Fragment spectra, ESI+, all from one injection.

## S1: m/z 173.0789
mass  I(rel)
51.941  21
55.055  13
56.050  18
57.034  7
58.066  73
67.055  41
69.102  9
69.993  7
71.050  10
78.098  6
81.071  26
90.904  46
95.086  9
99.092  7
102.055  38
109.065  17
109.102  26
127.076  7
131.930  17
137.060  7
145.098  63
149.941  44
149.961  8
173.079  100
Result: Ion formula probably C6H14NaO4+. The call may need more than this one scan. Some main peaks are unassigned, so the spectrum may be mixed. RT = 3.1 min

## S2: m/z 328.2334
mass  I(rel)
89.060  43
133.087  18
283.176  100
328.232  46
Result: Ion formula probably C14H34NO7+. RT = 4.7 min

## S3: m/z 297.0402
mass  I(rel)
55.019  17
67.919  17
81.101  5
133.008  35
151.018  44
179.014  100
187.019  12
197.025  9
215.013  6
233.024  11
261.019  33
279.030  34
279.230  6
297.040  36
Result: Precursor loses 2 H2O to 261.019, CH2O2 + H2O to 233.024. Small ions: 55.019 C3H3O+. No formula scored well. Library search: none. RT = 1.7 min

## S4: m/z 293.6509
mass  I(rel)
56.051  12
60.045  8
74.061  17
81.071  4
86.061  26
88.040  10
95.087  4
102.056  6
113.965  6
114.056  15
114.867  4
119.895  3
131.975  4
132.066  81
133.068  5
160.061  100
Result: Small ions: 88.040 C3H6NO2+, 86.061 C4H8NO+, 74.061 C3H8NO+, 60.045 C2H6NO+. No formula scored well. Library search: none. RT = 6.4 min

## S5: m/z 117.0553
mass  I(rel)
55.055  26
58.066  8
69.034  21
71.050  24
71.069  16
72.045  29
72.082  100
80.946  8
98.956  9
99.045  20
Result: Likely formula C5H8O3 ([M+H]+, ion C5H9O3+). Some main peaks are unassigned, so the spectrum may be mixed. RT = 3.0 min

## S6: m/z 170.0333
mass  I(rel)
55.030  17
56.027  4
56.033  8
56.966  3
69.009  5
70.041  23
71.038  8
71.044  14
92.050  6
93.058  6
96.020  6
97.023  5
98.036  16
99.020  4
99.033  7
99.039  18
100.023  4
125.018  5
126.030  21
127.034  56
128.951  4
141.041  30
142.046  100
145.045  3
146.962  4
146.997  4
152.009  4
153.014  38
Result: Small ions: 98.036 C3H4N3O+, 96.020 C3H2N3O+, 55.030 C2H3N2+. No formula scored well. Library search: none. RT = 1.2 min

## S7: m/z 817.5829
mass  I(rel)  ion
55.055  13  C4H7+
67.055  14  C5H7+
79.055  7  C6H7+
81.071  28  C6H9+
91.055  7  C7H7+
93.071  12  C7H9+
95.086  18  C7H11+
99.045  8  C5H7O2+
101.061  5  C5H9O2+
105.071  26  C8H9+
107.086  15  C8H11+
109.102  11  C8H13+
119.086  14  C9H11+
121.102  12  C9H13+
131.086  9  C10H11+
133.102  24  C10H13+
135.117  13  C10H15+
145.102  15  C11H13+
147.117  18  C11H15+
149.133  7  C11H17+
157.102  8  C12H13+
159.117  33  C12H15+
161.133  17  C12H17+
173.133  12  C13H17+
175.148  6
185.133  6  C14H17+
199.150  8  C15H19+
213.164  6  C16H21+
241.196  5  C18H25+
255.212  5  C19H27+
319.245  5  C24H31+
337.253  14
355.263  58
373.274  41
391.285  100
817.584  9  precursor
Result: Composition C48H81O10+; not identified further. RT = 6.8 min

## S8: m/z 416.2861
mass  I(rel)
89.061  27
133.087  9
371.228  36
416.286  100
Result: Ion formula probably C18H42NO9+. A better scan would help confirm this. RT = 4.8 min

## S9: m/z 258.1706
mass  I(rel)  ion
55.055  19  C4H7+
67.055  25  C5H7+
69.034  8  C4H5O+
69.071  8  C5H9+
71.050  9  C4H7O+
71.086  19  C5H11+
75.027  7
84.046  5  C4H6NO+
85.029  13  C4H5O2+
86.061  89  C4H8NO+
87.045  21  C4H7O2+
93.037  15
93.070  11  C7H9+
94.036  6
95.050  7  C6H7O+
95.086  70  C7H11+
99.045  6  C5H7O2+
101.060  6  C5H9O2+
104.071  48  C4H10NO2+
109.102  30  C8H13+
113.060  5  C6H9O2+
119.086  17  C9H11+
137.096  18  C9H13O+
154.123  11  C9H16NO+
155.107  100  C9H15O2+
192.107  6
196.952  6
222.149  14
240.160  46  C13H22NO3+ (H2O lost)
258.171  24  precursor
Result: Likely formula C13H23NO4 ([M+H]+, ion C13H24NO4+). RT = 5.7 min

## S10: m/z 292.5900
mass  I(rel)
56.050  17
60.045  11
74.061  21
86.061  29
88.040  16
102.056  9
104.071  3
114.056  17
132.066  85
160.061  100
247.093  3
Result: Small ions: 88.040 C3H6NO2+, 86.061 C4H8NO+, 74.061 C3H8NO+, 60.045 C2H6NO+, 56.050 C3H6N+. No formula scored well. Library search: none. RT = 0.9 min

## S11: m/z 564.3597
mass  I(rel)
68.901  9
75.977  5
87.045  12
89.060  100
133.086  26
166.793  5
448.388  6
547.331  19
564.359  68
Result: Small ions: 89.060 C4H9O2+, 87.045 C4H7O2+. No formula scored well. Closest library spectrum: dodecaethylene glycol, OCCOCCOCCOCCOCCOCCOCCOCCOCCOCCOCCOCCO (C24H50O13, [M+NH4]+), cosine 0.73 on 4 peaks; too weak to name it. RT = 5.0 min

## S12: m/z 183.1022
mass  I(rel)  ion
55.055  10  C4H7+
56.943  25
67.055  11  C5H7+
69.034  6  C4H5O+
69.071  4  C5H9+
71.050  19  C4H7O+
72.938  50
79.055  5  C6H7+
81.071  20  C6H9+
83.050  5  C5H7O+
89.941  4
90.949  24
91.055  6  C7H7+ (C3H8O3 lost)
93.071  39  C7H9+ (C3H6O3 lost)
95.049  5  C6H7O+ (C4H8O2 lost)
95.086  31  C7H11+ (C3H4O3 lost)
97.065  52  C6H9O+ (C4H6O2 lost)
99.045  32  C5H7O2+ (C5H8O lost)
105.034  13  C7H5O+ (C3H10O2 lost)
109.101  8  C8H13+ (C2H2O3 lost)
113.964  100
119.086  14  C9H11+ (CH2O2 + H2O lost)
123.081  33  C8H11O+ (C2H4O2 lost)
125.060  67  C7H9O2+ (C3H6O lost)
127.077  5  C7H11O2+ (C3H4O lost)
130.967  4
131.975  38
137.097  42  C9H13O+ (CH2O2 lost)
141.092  4  C8H13O2+ (C2H2O lost)
141.959  26
147.081  19  C10H11O+ (2 H2O lost)
154.991  7
155.107  10  C9H15O2+ (CO lost)
159.969  25
165.092  43  C10H13O2+ (H2O lost)
183.103  30  precursor
Result: Likely formula C10H14O3 ([M+H]+, ion C10H15O3+). RT = 4.9 min

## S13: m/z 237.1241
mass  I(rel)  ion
55.935  3
56.050  4
67.055  6  C5H7+
75.058  2
82.066  9  C5H8N+
84.082  28  C5H10N+
87.045  3
89.072  3
94.066  14  C6H8N+
96.082  5  C6H10N+
120.081  5  C8H10N+
132.081  4
132.113  2
133.089  6
143.073  3
148.112  100  C10H14N+ (C2H3NO3 lost)
149.116  3
158.096  14  C11H12N+ (CH5NO3 lost)
163.123  4
175.123  82  C11H15N2+ (CH2O3 lost)
176.107  4  C11H14NO+ (CH3NO2 lost)
237.124  9  precursor
Result: Composition C12H17N2O3+; not identified further. RT = 4.5 min.
Candidates for C12H18N2O4 [M+H-H2O]+, with the chance of each: pyrraline, NC(CCCCn1c(C=O)ccc1CO)C(=O)O: 25%; something else: 75%

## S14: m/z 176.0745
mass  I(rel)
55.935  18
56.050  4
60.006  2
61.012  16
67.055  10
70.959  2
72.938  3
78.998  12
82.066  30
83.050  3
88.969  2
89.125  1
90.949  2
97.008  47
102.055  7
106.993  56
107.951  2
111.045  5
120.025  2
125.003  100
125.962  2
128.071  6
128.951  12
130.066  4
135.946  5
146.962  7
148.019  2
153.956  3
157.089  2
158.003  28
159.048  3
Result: Small ions: 102.055 C4H8NO2+, 82.066 C5H8N+, 67.055 C5H7+. No formula scored well. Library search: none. RT = 2.5 min

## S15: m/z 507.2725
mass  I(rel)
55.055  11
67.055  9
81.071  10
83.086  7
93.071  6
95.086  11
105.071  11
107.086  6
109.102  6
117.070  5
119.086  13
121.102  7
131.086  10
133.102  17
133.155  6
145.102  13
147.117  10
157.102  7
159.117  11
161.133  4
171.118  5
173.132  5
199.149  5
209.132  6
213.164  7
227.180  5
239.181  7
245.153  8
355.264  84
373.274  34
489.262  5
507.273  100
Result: Small ions: 171.118 C13H15+, 159.117 C12H15+, 157.102 C12H13+, 147.117 C11H15+, 145.102 C11H13+, 133.102 C10H13+, 131.086 C10H11+, 121.102 C9H13+, 119.086 C9H11+, 117.070 C9H9+, 109.102 C8H13+, 107.086 C8H11+, 105.071 C8H9+, 95.086 C7H11+, 93.071 C7H9+, 83.086 C6H11+, 81.071 C6H9+, 67.055 C5H7+, 55.055 C4H7+. Ranked ion formulas (unconfirmed): C29H40NaO6+, score 0.38. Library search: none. RT = 7.2 min

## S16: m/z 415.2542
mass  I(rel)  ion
89.060  100  C4H9O2+ from *CCOCCO
133.086  32  C6H13O3+ from *CCOCCOCCO
177.113  12  C8H17O4+ from *CCOCCOCCOCCO
267.880  6
299.241  7
415.254  78  precursor
Result: [M+H]+ of C18H38O10, probably Nonaethylene glycol, OCCOCCOCCOCCOCCOCCOCCOCCOCCO. RT = 4.9 min.
Candidates for C18H38O10 [M+H]+, with the chance of each: Nonaethylene glycol, OCCOCCOCCOCCOCCOCCOCCOCCOCCO: 80%; OCCOCCOCCOCC(COCCO)COCCOCCOCCO: 4%; something else: 16%

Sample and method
Sample origin: Mus musculus
Instrument: Q Exactive
Preparation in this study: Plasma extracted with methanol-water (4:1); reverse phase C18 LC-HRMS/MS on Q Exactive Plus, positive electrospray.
Sample metadata: method: C18 positive, Q Exactive Plus; strain: C57Bl/6j; treatment: control diet; health: healthy; extract: methanol-water (4:1); material: blood plasma
Study: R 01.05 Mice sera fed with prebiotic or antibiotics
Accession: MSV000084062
